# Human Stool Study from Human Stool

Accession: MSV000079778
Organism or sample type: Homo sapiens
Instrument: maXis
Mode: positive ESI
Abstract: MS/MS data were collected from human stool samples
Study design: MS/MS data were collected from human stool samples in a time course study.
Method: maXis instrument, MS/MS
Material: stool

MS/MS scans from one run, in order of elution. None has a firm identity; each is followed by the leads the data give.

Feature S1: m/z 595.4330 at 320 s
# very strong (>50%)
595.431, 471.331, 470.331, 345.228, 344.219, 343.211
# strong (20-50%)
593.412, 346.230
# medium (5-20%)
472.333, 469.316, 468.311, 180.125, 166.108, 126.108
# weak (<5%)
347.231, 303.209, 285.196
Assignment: Ranked ion formulas (unconfirmed): C33H59N2O7+ 0.11.

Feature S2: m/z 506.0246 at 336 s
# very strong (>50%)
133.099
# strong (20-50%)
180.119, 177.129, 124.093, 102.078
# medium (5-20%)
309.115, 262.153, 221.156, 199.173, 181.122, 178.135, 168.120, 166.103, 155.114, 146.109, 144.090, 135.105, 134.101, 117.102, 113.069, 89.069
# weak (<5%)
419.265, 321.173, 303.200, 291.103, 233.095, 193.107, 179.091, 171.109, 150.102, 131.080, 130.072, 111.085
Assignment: Fragments with one fitting formula: 117.102 C5H13N2O+, 89.069 C3H9N2O+.

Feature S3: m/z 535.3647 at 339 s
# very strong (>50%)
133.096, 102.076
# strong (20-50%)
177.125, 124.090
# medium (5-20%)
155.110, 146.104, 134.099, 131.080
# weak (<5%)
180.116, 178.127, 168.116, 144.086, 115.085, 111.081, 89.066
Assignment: Fragments with one fitting formula: 133.096 C5H13N2O2+, 131.080 C5H11N2O2+.
